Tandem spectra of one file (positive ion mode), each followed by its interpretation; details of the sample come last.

{"title": 1, "selectedIonMz": 283.1520, "z": "1+", "mz_array": [283.1512, 123.0420, 251.1252, 265.1421, 99.0445, 225.1109, 165.0905, 121.0286, 123.0805, 183.1014, 207.1012, 95.0496, 247.1327, 109.0652], "intensity_array": [10000, 6133, 5518, 3433, 2939, 2334, 2180, 2047, 1611, 1594, 1556, 1478, 1387, 1342], "label": ["C13H24NaO5+ precursor", "C5H8NaO2+", "C12H20NaO4+", "C13H22NaO4+", "C5H7O2+", "C10H18NaO4+", "C10H13O2+", "C7H5O2+", "C8H11O+", "C10H15O3+", "", "C6H7O+", "", "C7H9O+"]}
Result: Tentative composition C13H24NaO5+. This scan alone may not settle the call. Estimated probability 0.69. Observed at 2.4 min.

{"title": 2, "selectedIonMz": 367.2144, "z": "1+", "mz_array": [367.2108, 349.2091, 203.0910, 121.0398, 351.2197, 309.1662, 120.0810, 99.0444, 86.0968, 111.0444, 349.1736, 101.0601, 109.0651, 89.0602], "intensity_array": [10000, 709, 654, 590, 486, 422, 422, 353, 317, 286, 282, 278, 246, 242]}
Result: Small ions: 120.0810 C8H10N+, 111.0444 C6H7O2+, 109.0651 C7H9O+, 101.0601 C5H9O2+, 99.0444 C5H7O2+, 89.0602 C4H9O2+, 86.0968 C5H12N+. Possible markers: 120.0810 (phenylalanine immonium), 89.0602 (polyethylene glycol unit), 86.0968 (leucine or isoleucine immonium). Observed at 2.6 min.

{"title": 3, "selectedIonMz": 267.1579, "z": "1+", "mz_array": [267.1610, 209.1167, 249.1521, 99.0445, 191.1065, 123.0806, 167.1066, 109.0650, 183.1014, 178.0622, 149.0960, 231.1379, 125.0599, 189.1273], "intensity_array": [10000, 3889, 1957, 1746, 1392, 1389, 1285, 1212, 1141, 1125, 1102, 1094, 1074, 1050], "label": ["C15H23O4+ precursor", "C12H17O3+", "", "C5H7O2+", "C12H15O2+", "C8H11O+", "C10H15O2+", "C7H9O+", "C10H15O3+", "C10H10O3+•", "C10H13O+", "C15H19O2+", "C7H9O2+", "C13H17O+"]}
Result: Ion C15H23O4+, likely [M+H]+ of C15H22O4; structure open. Estimated probability 0.79. Observed at 2.0 min.

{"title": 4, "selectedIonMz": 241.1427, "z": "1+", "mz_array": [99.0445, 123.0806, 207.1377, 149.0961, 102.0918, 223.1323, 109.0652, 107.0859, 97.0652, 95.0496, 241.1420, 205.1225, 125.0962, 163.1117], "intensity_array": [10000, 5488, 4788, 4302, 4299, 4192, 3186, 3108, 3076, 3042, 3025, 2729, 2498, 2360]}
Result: Neutral losses: H2O to 223.1323, 2 H2O to 205.1225. Small ions: 125.0962 C8H13O+, 123.0806 C8H11O+, 109.0652 C7H9O+, 107.0859 C8H11+, 102.0918 C5H12NO+, 99.0445 C5H7O2+, 97.0652 C6H9O+, 95.0496 C6H7O+. Observed at 2.1 min.

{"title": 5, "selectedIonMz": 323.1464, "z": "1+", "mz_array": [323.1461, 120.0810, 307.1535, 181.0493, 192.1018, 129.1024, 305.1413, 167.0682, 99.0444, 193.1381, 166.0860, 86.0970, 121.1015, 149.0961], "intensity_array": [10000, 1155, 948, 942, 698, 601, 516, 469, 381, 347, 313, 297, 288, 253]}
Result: Small ions: 149.0961 C10H13O+, 129.1024 C6H13N2O+, 121.1015 C9H13+, 120.0810 C8H10N+, 99.0444 C5H7O2+, 86.0970 C5H12N+. Possible markers: 120.0810 (phenylalanine immonium), 86.0970 (leucine or isoleucine immonium). Observed at 2.1 min.

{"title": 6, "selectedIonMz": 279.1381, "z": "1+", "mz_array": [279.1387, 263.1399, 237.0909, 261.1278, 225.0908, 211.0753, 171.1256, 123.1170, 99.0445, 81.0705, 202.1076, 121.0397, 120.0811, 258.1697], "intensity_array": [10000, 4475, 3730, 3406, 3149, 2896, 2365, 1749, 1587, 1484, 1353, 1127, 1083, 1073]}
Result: Neutral losses: H2O to 261.1278, C3H6 to 237.0909, C5H8 to 211.0753. Small ions: 123.1170 C9H15+, 120.0811 C8H10N+, 99.0445 C5H7O2+, 81.0705 C6H9+. Possible markers: 120.0811 (phenylalanine immonium). Observed at 2.5 min.

{"title": 7, "selectedIonMz": 215.1395, "z": "1+", "mz_array": [215.1391, 155.1066, 154.1226, 95.0860, 109.1015, 85.0402, 172.1331, 97.1016, 137.0961, 156.1108, 125.0962, 83.0861, 99.0445, 107.0858], "intensity_array": [10000, 6685, 4299, 3201, 1385, 1130, 943, 922, 802, 751, 608, 561, 501, 476], "label": ["C10H19N2O3+ precursor", "C9H15O2+", "C9H16NO+", "C7H11+", "C8H13+", "C3H5N2O+", "C9H18NO2+", "C7H13+", "C9H13O+", "", "C8H13O+", "C6H11+", "C5H7O2+", "C8H11+"]}
Result: Tentative composition C10H19N2O3+. Estimated probability 0.83. Observed at 2.2 min.

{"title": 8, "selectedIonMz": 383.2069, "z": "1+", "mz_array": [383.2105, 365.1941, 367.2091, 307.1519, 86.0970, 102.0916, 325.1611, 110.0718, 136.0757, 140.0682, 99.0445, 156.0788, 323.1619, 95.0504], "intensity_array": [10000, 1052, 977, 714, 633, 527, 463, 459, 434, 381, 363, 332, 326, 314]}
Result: Small ions: 102.0916 C5H12NO+, 99.0445 C5H7O2+, 86.0970 C5H12N+. Possible markers: 86.0970 (leucine or isoleucine immonium). Observed at 2.1 min.

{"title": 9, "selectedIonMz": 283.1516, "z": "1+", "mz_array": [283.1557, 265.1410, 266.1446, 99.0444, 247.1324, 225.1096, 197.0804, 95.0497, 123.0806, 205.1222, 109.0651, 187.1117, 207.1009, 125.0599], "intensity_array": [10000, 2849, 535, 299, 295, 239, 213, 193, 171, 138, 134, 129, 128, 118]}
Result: Formula candidates: C13H24NaO5+ (score 0.18, explains 76%). Neutral losses: H2O to 265.1410. Small ions: 99.0444 C5H7O2+. Observed at 2.1 min.

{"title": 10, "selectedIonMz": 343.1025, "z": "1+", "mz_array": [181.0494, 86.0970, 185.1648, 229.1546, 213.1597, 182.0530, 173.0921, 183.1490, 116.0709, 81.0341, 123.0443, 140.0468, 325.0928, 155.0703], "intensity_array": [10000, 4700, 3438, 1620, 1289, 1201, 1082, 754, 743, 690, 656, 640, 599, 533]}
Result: Neutral losses: C6H10O5 to 181.0494. Small ions: 173.0921 C7H13N2O3+, 155.0703 C8H11O3+, 123.0443 C7H7O2+, 116.0709 C5H10NO2+, 86.0970 C5H12N+, 81.0341 C5H5O+. Possible markers: 86.0970 (leucine or isoleucine immonium). Observed at 2.3 min.

{"title": 11, "selectedIonMz": 181.0496, "z": "1+", "mz_array": [181.0495, 171.0651, 121.1014, 95.0496, 125.0599, 85.0289, 123.0806, 123.0443, 97.0653, 110.0367, 93.0703, 113.9639, 135.0806, 99.0444], "intensity_array": [10000, 1799, 746, 635, 612, 564, 506, 490, 454, 443, 432, 430, 416, 374], "label": ["C9H9O4+ precursor", "", "", "C6H7O+", "C7H9O2+", "C4H5O2+", "", "C7H7O2+", "C6H9O+", "C6H6O2+•", "C7H9+", "", "", "C5H7O2+"]}
Result: Composition C9H9O4+; not identified further. Estimated probability 0.99. Observed at 2.5 min.

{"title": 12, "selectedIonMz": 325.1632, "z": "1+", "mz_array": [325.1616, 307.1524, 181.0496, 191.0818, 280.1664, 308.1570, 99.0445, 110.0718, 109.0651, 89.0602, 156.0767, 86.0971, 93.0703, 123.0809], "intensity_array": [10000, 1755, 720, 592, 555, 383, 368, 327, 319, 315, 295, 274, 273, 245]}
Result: Neutral losses: H2O to 307.1524. Small ions: 156.0767 C6H10N3O2+, 123.0809 C8H11O+, 109.0651 C7H9O+, 99.0445 C5H7O2+, 93.0703 C7H9+, 89.0602 C4H9O2+, 86.0971 C5H12N+. Possible markers: 89.0602 (polyethylene glycol unit), 86.0971 (leucine or isoleucine immonium). Observed at 2.1 min.

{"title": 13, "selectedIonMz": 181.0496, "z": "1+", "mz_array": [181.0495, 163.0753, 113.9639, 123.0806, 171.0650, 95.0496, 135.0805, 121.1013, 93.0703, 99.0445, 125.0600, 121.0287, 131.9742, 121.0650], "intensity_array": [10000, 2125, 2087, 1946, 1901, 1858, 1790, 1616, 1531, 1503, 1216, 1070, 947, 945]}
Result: Neutral losses: C2H4O2 to 121.0287, C3H2O3 to 95.0496. Small ions: 125.0600 C7H9O2+, 121.0650 C8H9O+, 99.0445 C5H7O2+, 95.0496 C6H7O+, 93.0703 C7H9+. Observed at 2.1 min.

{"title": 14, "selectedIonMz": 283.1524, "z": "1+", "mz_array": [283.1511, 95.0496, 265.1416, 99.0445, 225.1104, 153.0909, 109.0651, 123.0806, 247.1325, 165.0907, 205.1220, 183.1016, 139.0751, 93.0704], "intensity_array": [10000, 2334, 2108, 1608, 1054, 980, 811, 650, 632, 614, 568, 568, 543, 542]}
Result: Neutral losses: H2O to 265.1416, 2 H2O to 247.1325. Small ions: 123.0806 C8H11O+, 109.0651 C7H9O+, 99.0445 C5H7O2+, 93.0704 C7H9+. Observed at 2.3 min.

{"title": 15, "selectedIonMz": 290.2323, "z": "1+", "mz_array": [139.0389, 127.0754, 209.1536, 123.0443, 237.1120, 76.0399, 99.0445, 153.0929, 255.1266, 81.0704, 95.0860, 123.0806, 254.1743, 161.1325], "intensity_array": [10000, 9312, 7876, 4949, 3474, 3342, 3210, 3015, 2646, 2612, 2490, 2429, 2401, 2384], "label": ["", "C7H11O2+", "C13H21O2+", "C7H7O2+", "", "C2H6NO2+", "C5H7O2+", "", "", "C6H9+", "C7H11+", "C8H11O+", "", "C12H17+"]}
Result: Ion C15H32NO4+, likely [M+H]+ of C15H31NO4; structure open. This scan alone may not settle the call. Estimated probability 0.72. Observed at 2.3 min.

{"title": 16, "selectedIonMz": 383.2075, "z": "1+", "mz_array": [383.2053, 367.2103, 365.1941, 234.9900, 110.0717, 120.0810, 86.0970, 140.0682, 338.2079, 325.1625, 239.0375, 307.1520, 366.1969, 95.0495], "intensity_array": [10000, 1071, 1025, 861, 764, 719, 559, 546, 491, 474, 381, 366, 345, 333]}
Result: Small ions: 120.0810 C8H10N+, 95.0495 C6H7O+, 86.0970 C5H12N+. Possible markers: 120.0810 (phenylalanine immonium), 86.0970 (leucine or isoleucine immonium). Observed at 2.2 min.

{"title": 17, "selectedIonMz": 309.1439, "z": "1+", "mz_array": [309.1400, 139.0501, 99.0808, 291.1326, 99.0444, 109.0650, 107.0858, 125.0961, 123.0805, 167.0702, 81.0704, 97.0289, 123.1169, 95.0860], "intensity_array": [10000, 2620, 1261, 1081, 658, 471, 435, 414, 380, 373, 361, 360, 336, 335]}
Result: Small ions: 139.0501 C6H7N2O2+, 125.0961 C8H13O+, 123.1169 C9H15+, 123.0805 C8H11O+, 109.0650 C7H9O+, 107.0858 C8H11+, 99.0808 C6H11O+, 99.0444 C5H7O2+, 97.0289 C5H5O2+, 95.0860 C7H11+, 81.0704 C6H9+. Observed at 2.7 min.

{"title": 18, "selectedIonMz": 290.2323, "z": "1+", "mz_array": [227.1640, 127.1119, 209.1535, 109.1015, 181.0495, 151.1118, 228.1675, 122.0272, 99.0444, 123.0807, 191.1431, 290.2323, 153.0910, 133.1011], "intensity_array": [10000, 5527, 4939, 4519, 2479, 2063, 1730, 1722, 1613, 1603, 1592, 1580, 1417, 1354], "label": ["C13H23O3+", "C8H15O+", "C13H21O2+", "C8H13+", "", "C10H15O+", "", "", "C5H7O2+", "C8H11O+", "C13H19O+", "C15H32NO4+ precursor", "C9H13O2+", "C10H13+"]}
Result: Ion C15H32NO4+, likely [M+NH4]+ of C15H28O4; structure open. Estimated probability 0.85. Observed at 2.5 min.

{"title": 19, "selectedIonMz": 181.0495, "z": "1+", "mz_array": [181.0494, 171.0650, 85.0289, 110.0366, 125.0598, 95.0496, 97.0652, 153.0546, 142.0260, 138.0310, 111.0446, 82.0418, 113.9640, 123.0806], "intensity_array": [10000, 1860, 576, 443, 429, 391, 383, 287, 284, 272, 268, 256, 221, 216], "label": ["C9H9O4+ precursor", "", "C4H5O2+", "C6H6O2+•", "C7H9O2+", "C6H7O+", "C6H9O+", "C8H9O3+", "C6H6O4+•", "C7H6O3+•", "C6H7O2+", "", "", ""]}
Result: Composition C9H9O4+; not identified further. May be an in-source fragment. Estimated probability 1.00. Observed at 2.6 min.

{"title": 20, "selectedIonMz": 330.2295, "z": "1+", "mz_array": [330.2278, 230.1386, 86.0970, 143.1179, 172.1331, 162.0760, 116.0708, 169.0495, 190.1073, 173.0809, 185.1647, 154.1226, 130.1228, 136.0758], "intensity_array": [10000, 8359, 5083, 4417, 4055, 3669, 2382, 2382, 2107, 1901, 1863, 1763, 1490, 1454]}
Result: Small ions: 143.1179 C7H15N2O+, 130.1228 C7H16NO+, 116.0708 C5H10NO2+, 86.0970 C5H12N+. Possible markers: 86.0970 (leucine or isoleucine immonium). Observed at 2.0 min.

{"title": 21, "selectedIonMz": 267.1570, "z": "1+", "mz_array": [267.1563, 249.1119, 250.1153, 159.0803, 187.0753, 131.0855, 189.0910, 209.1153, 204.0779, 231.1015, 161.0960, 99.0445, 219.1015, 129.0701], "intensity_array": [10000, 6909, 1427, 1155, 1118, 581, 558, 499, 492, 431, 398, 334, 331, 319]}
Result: Tentative composition C13H24NaO4+. This scan alone may not settle the call. Observed at 2.4 min.

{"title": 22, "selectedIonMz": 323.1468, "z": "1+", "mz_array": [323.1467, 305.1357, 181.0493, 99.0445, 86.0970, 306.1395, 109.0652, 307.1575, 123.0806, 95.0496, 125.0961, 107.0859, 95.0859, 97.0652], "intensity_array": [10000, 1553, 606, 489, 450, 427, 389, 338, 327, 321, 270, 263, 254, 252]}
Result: Small ions: 125.0961 C8H13O+, 123.0806 C8H11O+, 109.0652 C7H9O+, 107.0859 C8H11+, 99.0445 C5H7O2+, 97.0652 C6H9O+, 95.0859 C7H11+, 95.0496 C6H7O+, 86.0970 C5H12N+. Possible markers: 86.0970 (leucine or isoleucine immonium). Observed at 2.4 min.

{"title": 23, "selectedIonMz": 367.2113, "z": "1+", "mz_array": [367.2100, 236.1391, 218.1287, 237.1427, 349.1989, 99.0445, 315.0860, 148.0503, 121.0398, 219.1325, 309.1674, 109.0651, 251.1249, 95.0495], "intensity_array": [10000, 7046, 3018, 657, 498, 440, 385, 334, 304, 284, 271, 252, 214, 199], "label": ["C18H32NaO6+ precursor", "", "", "", "C18H30NaO5+", "C5H7O2+", "", "", "", "", "", "", "", ""]}
Result: Tentatively delta14-9-PhytoF, CCC(O)C=CC(O)C1CC(O)C(CCCCCCCC(=O)O)O1 or a related isomer (C18H32O6, [M+Na]+). Estimated probability 0.56. Observed at 2.7 min.
Candidates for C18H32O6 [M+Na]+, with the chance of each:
delta14-9-PhytoF, CCC(O)C=CC(O)C1CC(O)C(CCCCCCCC(=O)O)O1 (14%)
delta10-13-PhytoF, CCC1OC(C(O)C=CC(O)CCCCCCCC(=O)O)CC1O (6%)
delta14-10-PhytoF, CCC(O)C=CC1OC(C(O)CCCCCCCC(=O)O)CC1O (6%)
FA 18:2+4O, CCC(O)C1CC(O)C(C=CC(O)CCCCCCCC(=O)O)O1 (6%)
CCC(O)C1CC(O)C(CC=CCC(O)CCCCCC(=O)O)O1 (5%)
not listed (63%)

{"title": 24, "selectedIonMz": 323.1474, "z": "1+", "mz_array": [323.1463, 307.1376, 297.1483, 181.0494, 241.0857, 251.1253, 175.0754, 269.0805, 99.0445, 189.0907, 190.0990, 107.0494, 137.0598, 202.1074], "intensity_array": [10000, 2139, 1750, 1450, 1277, 807, 740, 674, 585, 562, 547, 544, 532, 483], "label": ["C15H24NaO6+ precursor", "", "", "C9H9O4+", "", "C12H20NaO4+", "C11H11O2+", "", "C5H7O2+", "C12H13O2+", "C12H14O2+•", "C7H7O+", "C8H9O2+", ""]}
Result: Tentative composition C15H24NaO6+. This scan alone may not settle the call. Estimated probability 0.65. Observed at 2.3 min.

{"title": 25, "selectedIonMz": 289.1761, "z": "1+", "mz_array": [289.1753, 85.0402, 139.0390, 196.1331, 125.0962, 123.0443, 87.0559, 135.0442, 97.1016, 181.0495, 133.1011, 95.0860, 99.0444, 107.0860], "intensity_array": [10000, 9805, 4290, 3513, 3423, 2810, 2120, 2052, 2025, 1935, 1704, 1672, 1624, 1587], "label": ["C13H25N2O5+ precursor", "C3H5N2O+", "C7H7O3+", "C11H18NO2+", "C8H13O+", "C7H7O2+", "C3H7N2O+", "C8H7O2+", "C7H13+", "", "C10H13+", "C7H11+", "C5H7O2+", "C8H11+"]}
Result: Ion C13H25N2O5+, likely [M+H]+ of C13H24N2O5; structure open. Class: Carboxylic acids and derivatives. This scan alone may not settle the call. Estimated probability 0.86. Observed at 2.4 min.
Candidates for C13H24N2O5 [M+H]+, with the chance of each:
5-amino-2-(3-hydroxyoctanoylamino)-5-oxopentanoic acid, CCCCCC(O)CC(=O)NC(CCC(N)=O)C(=O)O (in silico) (11%)
not listed (89%)

{"title": 26, "selectedIonMz": 283.1521, "z": "1+", "mz_array": [283.1515, 265.1416, 247.1325, 99.0445, 266.1451, 95.0496, 225.1101, 123.0807, 205.1223, 189.0909, 109.0650, 115.0868, 145.1011, 207.1014], "intensity_array": [10000, 3025, 674, 671, 612, 500, 481, 356, 326, 314, 302, 289, 288, 256], "label": ["C13H24NaO5+ precursor", "C13H22NaO4+", "", "C5H7O2+", "", "C6H7O+", "C10H18NaO4+", "C8H11O+", "C13H17O2+", "", "C7H9O+", "", "C11H13+", ""]}
Result: Ion C13H24NaO5+, likely [M+Na]+ of C13H24O5; structure open. This scan alone may not settle the call. Estimated probability 0.74. Observed at 2.2 min.

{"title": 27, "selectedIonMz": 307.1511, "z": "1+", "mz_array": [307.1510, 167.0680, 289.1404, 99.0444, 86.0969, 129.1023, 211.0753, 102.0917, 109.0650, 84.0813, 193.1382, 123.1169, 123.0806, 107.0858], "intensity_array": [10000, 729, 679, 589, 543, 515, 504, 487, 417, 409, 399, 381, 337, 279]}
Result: Formula candidates: C13H19N6O3+ (score 0.84, explains 91%). The first would be C13H18N6O3 as [M+H]+. Assuming C13H19N6O3+: fragments: 289.1404 C13H17N6O2+, 129.1023 C6H13N2O+, 123.1169 C9H15+, 123.0806 C8H11O+, 109.0650 C7H9O+, 107.0858 C8H11+, 102.0917 C5H12NO+, 99.0444 C5H7O2+, 86.0969 C5H12N+, 84.0813 C5H10N+. Neutral losses: H2O to 289.1404. Observed at 2.5 min.

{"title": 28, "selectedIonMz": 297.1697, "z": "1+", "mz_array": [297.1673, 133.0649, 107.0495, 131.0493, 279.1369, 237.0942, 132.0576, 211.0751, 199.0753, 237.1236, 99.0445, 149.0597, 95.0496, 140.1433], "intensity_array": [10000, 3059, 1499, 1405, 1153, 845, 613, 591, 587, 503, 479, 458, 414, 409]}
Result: Small ions: 140.1433 C9H18N+, 107.0495 C7H7O+, 99.0445 C5H7O2+, 95.0496 C6H7O+. Observed at 2.2 min.

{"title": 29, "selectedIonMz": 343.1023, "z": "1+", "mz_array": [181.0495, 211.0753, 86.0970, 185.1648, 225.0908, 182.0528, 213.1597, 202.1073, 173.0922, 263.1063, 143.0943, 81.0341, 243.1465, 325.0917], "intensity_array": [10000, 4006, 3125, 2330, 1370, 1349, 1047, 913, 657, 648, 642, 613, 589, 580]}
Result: Neutral losses: C6H10O5 to 181.0495. Small ions: 173.0922 C7H13N2O3+, 86.0970 C5H12N+, 81.0341 C5H5O+. Possible markers: 86.0970 (leucine or isoleucine immonium). Observed at 2.4 min.

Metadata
Listed for the study as a whole: Homo sapiens, environmental samples
Instrument: Orbitrap (Q-Exactive)
Preparation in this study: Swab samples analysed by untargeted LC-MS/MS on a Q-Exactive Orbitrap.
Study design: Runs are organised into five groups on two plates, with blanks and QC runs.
Material: swab
